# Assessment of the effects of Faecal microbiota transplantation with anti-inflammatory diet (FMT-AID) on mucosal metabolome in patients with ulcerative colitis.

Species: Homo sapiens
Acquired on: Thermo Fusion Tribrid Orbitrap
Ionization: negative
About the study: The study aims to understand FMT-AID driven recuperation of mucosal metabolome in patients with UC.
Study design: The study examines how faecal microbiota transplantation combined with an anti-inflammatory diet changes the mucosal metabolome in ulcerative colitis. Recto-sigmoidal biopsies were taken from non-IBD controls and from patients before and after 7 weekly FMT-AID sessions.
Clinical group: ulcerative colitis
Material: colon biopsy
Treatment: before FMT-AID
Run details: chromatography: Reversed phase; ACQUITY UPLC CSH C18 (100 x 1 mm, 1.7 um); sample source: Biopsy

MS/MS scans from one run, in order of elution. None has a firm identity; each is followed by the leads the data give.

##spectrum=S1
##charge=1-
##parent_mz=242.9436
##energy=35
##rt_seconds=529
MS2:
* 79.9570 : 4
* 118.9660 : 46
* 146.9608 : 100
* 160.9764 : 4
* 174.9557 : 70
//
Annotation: Reads as inorganic or metal-containing ion. This scan alone may not settle the call.

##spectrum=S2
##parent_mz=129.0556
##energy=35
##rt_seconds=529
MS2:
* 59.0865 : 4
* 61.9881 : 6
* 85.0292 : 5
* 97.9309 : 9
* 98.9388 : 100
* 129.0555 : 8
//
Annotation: Best ion formula, uncertain: C6H9O3-. This scan alone may not settle the call. Some main peaks are unassigned, so the spectrum may be mixed.

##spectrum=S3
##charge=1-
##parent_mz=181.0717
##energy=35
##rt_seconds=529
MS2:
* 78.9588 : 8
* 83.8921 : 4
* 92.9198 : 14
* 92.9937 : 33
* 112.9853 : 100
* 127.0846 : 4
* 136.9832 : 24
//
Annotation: Best ion formula, uncertain: C6H13O6-. Some main peaks are unassigned, so the spectrum may be mixed.

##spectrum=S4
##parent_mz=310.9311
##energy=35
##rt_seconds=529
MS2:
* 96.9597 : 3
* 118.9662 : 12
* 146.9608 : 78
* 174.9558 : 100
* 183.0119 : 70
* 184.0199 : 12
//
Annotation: Reads as inorganic or metal-containing ion. The spectrum may be mixed.

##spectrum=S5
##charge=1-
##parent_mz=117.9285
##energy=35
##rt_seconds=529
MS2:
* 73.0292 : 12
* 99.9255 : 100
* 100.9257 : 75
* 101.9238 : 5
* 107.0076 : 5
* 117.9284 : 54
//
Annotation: Reads as inorganic or metal-containing ion.

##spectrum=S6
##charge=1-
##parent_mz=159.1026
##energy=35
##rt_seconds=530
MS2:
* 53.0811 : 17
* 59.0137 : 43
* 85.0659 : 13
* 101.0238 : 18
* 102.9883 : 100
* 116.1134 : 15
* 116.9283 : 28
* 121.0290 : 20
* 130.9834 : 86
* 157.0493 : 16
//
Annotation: Composition C8H15O3-; not identified further. This scan alone may not settle the call. Some main peaks are unassigned, so the spectrum may be mixed. The spectrum may be mixed.

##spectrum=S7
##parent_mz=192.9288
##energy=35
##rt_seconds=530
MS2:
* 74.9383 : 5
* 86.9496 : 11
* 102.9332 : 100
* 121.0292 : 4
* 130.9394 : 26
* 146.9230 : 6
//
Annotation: Reads as inorganic or metal-containing ion. The spectrum may be mixed.

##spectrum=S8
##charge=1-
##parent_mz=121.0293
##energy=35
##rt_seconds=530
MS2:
* 60.0850 : 5
* 75.0085 : 14
* 78.9358 : 5
* 92.0265 : 36 [C6H4O-•]
* 114.9346 : 5
* 121.0292 : 100 [precursor]
//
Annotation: Best ion formula, uncertain: C7H5O2-.

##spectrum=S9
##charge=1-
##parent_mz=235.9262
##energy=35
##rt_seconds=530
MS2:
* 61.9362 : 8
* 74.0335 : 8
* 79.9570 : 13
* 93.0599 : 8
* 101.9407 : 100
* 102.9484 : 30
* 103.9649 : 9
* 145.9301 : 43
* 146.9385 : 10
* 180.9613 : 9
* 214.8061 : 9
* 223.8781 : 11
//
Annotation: Reads as inorganic or metal-containing ion.

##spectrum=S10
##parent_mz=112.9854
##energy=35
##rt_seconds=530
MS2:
* 68.9954 : 100 [CF3-]
* 84.9904 : 4
* 112.9852 : 5 [precursor]
//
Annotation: Likely Trifluoroacetic acid, O=C(O)C(F)(F)F (C2HF3O2, [M-H]-).
Chance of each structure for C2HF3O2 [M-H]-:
  Trifluoroacetic acid, O=C(O)C(F)(F)F 81%
  none of these 19%

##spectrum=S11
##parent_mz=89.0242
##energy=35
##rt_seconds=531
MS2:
* 54.0761 : 1
* 71.0135 : 4 [C3H3O2-]
* 87.0085 : 2
* 89.0241 : 100 [precursor]
//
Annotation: Best ion formula, uncertain: C3H5O3-.
Chance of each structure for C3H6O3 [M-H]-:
  Dihydroxyacetone, O=C(CO)CO 36%
  1,1-dihydroxypropan-2-one, CC(=O)C(O)O 4%
  Lactic acid, CC(O)C(=O)O 3%
  none of these 57%

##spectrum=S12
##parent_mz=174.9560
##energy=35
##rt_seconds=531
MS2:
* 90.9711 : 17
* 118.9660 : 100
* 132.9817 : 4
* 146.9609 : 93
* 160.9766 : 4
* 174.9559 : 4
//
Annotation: Likely calcium adduct ion: CaC3H3O6-.

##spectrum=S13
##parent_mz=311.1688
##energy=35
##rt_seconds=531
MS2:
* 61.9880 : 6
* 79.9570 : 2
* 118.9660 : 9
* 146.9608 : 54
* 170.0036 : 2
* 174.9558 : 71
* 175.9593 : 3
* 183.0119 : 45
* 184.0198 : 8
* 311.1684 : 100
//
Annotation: Ion C17H27O3S-, likely [M-H]- of C17H28O3S; structure open.

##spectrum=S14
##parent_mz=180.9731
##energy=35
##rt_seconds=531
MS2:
* 70.9132 : 4
* 78.9588 : 12
* 92.9198 : 11
* 92.9935 : 32
* 108.0214 : 4
* 112.9853 : 100 [C2F3O2-]
* 127.8545 : 4
* 132.8274 : 4
* 136.9832 : 26 [C2HF3NaO2-]
* 161.9777 : 4
//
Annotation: Likely Trifluoroacetic acid, O=C(O)C(F)(F)F (C2HF3O2, [M-H+HCOONa]-). Another ion of the same compound would help confirm this. The spectrum may be mixed.

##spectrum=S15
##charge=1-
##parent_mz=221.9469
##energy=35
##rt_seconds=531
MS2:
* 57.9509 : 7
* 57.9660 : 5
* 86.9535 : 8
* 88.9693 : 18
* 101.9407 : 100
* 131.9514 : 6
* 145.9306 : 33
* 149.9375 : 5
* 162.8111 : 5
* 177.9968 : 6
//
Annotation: Reads as inorganic or metal-containing ion.

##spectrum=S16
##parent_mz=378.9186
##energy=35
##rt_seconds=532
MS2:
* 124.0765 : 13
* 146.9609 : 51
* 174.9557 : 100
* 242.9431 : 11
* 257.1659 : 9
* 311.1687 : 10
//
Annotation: Reads as inorganic or metal-containing ion.

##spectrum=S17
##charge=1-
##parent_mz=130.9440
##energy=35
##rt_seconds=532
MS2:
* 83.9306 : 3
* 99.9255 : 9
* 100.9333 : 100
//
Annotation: Reads as inorganic or metal-containing ion.

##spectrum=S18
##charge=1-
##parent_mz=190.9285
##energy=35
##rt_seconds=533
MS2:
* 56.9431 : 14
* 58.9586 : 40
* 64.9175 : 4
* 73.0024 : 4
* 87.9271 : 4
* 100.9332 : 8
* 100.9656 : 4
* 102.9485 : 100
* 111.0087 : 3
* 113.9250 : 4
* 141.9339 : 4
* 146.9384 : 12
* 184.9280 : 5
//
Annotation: Reads as inorganic or metal-containing ion.

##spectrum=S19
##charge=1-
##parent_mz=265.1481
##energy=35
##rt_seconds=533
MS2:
* 61.9881 : 10
* 79.9571 : 11
* 96.9598 : 100 [HO4S-]
* 265.1476 : 50 [precursor]
//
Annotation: [M-H]- of C12H26O4S; probably Dodecyl sulfate, CCCCCCCCCCCCOS(=O)(=O)O or a near isomer.
Chance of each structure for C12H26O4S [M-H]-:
  Dodecyl sulfate, CCCCCCCCCCCCOS(=O)(=O)O 72%
  none of these 28%

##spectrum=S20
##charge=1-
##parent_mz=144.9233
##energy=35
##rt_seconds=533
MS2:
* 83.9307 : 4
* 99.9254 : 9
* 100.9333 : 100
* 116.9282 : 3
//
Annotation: Reads as inorganic or metal-containing ion.

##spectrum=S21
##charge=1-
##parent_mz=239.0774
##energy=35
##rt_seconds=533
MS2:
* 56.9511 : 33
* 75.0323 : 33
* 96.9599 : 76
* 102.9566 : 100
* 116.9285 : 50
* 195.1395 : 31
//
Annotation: Best ion formula, uncertain: C8H15O8-. This scan alone may not settle the call. Some main peaks are unassigned, so the spectrum may be mixed.

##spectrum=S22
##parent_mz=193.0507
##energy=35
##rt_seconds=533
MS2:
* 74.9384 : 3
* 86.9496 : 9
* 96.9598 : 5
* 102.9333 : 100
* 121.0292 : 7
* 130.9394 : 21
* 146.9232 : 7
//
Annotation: Best ion formula, uncertain: C10H9O4-. Some main peaks are unassigned, so the spectrum may be mixed. The spectrum may be mixed.
